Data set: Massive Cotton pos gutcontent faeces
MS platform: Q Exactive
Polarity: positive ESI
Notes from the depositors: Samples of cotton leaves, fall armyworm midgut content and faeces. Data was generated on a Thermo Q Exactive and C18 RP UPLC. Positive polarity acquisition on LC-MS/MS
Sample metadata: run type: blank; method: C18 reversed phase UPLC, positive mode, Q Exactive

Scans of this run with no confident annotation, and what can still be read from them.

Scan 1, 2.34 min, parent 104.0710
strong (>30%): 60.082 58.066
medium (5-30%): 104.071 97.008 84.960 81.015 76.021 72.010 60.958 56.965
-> Likely formula C4H9NO2 ([M+H]+, ion C4H10NO2+).
Assigned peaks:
104.071 C4H10NO2+ precursor
60.082 C3H10N+
58.066 C3H8N+
Ranked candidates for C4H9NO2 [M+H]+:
2-aminobutyric acid, CCC(N)C(=O)O (20%)
Dimethylglycine, CN(C)CC(=O)O (4%)
N-Ethylglycine, CCNCC(=O)O (4%)
none of these (72%)

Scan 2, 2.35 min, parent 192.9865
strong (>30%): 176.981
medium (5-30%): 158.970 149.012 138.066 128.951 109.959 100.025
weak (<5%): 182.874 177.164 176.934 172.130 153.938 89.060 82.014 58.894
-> Likely inorganic or metal-containing ion.

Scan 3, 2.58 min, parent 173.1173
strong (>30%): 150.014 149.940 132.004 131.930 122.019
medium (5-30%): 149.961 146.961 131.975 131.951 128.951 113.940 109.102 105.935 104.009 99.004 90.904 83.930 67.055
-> Tentative composition C9H17O3+. Another ion of the same compound would help confirm this. Some main peaks are unassigned, so the spectrum may be mixed.

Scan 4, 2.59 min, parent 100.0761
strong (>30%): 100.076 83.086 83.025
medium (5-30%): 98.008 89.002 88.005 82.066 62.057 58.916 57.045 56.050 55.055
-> Precursor loses H2O to 82.066, CH3NO to 55.055. Small ions: 82.066 C5H8N+, 57.045 C2H5N2+, 56.050 C3H6N+, 55.055 C4H7+.

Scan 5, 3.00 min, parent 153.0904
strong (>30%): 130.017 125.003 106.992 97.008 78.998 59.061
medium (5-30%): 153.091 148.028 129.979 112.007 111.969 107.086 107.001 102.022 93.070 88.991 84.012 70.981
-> Tentative composition C9H13O2+. Some main peaks are unassigned, so the spectrum may be mixed.

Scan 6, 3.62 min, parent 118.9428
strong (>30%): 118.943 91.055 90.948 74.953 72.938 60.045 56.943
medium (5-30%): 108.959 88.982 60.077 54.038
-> Reads as iron adduct ion (FeCH3O3+).

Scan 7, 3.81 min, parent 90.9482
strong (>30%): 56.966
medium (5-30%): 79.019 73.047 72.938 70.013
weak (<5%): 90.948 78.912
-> Precursor loses H2O to 72.938.

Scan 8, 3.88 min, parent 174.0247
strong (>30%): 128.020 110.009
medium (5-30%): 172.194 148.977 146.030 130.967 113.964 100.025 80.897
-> Precursor loses CO to 146.030, CH2O2 to 128.020, CH2O2 + H2O to 110.009.

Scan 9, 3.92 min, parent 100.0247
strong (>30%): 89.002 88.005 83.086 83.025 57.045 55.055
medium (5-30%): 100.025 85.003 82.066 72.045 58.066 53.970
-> Not annotated.

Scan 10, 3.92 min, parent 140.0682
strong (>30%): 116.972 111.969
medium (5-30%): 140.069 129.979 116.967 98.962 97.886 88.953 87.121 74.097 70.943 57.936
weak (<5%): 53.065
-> Likely inorganic or metal-containing ion.

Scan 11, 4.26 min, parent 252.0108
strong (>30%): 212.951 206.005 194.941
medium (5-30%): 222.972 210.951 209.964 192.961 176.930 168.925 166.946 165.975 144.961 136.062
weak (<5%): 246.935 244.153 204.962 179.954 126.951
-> Likely inorganic or metal-containing ion.

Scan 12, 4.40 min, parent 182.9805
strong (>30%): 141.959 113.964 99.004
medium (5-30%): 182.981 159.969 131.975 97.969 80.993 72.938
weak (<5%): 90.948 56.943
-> Likely inorganic or metal-containing ion.

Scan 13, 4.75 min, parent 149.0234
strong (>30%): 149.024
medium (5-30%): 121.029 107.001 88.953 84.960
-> Tentative composition C8H5O3+.

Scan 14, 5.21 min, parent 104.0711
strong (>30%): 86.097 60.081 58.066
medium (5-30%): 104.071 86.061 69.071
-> Likely formula C4H9NO2 ([M+H]+, ion C4H10NO2+).

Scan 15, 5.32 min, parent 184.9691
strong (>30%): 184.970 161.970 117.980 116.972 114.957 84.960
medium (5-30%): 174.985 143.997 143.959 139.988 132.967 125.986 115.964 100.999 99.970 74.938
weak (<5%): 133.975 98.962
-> Likely inorganic or metal-containing ion.

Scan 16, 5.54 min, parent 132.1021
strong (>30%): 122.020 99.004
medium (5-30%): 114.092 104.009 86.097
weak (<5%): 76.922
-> Likely formula C6H13NO2 ([M+H]+, ion C6H14NO2+). Some main peaks are unassigned, so the spectrum may be mixed.

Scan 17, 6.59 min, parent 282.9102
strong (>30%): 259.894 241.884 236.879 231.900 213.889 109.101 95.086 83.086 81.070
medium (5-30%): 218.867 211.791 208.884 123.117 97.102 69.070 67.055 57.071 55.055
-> Likely inorganic or metal-containing ion.

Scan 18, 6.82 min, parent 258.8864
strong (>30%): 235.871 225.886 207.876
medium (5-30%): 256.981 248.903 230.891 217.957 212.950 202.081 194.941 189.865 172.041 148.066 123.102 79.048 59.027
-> Reads as iron adduct ion (Fe2C4H5NO5+).

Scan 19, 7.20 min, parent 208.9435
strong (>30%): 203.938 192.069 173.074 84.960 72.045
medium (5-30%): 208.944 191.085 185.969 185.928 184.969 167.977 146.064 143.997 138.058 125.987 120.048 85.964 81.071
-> Not annotated.

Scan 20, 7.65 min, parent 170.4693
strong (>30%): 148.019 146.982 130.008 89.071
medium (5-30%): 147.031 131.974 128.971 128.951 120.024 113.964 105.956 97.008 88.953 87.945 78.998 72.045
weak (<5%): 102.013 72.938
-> Unassigned.

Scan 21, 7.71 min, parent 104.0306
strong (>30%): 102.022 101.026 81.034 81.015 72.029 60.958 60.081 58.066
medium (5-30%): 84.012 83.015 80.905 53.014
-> Not annotated.

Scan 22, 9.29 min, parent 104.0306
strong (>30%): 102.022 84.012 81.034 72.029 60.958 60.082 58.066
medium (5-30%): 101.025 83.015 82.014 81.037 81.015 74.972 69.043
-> Unassigned.

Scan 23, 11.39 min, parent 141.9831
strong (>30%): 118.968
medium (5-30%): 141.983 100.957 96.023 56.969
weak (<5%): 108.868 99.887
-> Likely inorganic or metal-containing ion.

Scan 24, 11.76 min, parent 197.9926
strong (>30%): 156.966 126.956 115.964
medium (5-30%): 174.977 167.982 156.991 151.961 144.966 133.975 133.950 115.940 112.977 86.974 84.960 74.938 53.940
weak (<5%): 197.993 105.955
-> Likely inorganic or metal-containing ion.

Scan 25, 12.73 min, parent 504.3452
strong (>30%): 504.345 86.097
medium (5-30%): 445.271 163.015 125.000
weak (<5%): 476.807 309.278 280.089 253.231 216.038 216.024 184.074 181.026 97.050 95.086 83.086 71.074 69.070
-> Tentative composition C26H51NO6P+. Class: Glycerophospholipids.
Assigned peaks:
504.345 C26H51NO6P+ precursor
445.271 C23H42O6P+
309.278 C20H37O2+
184.074 C5H15NO4P+
181.026 C5H10O5P+
163.015 C5H8O4P+
125.000 C2H6O4P+
86.097 C5H12N+
83.086 C6H11+
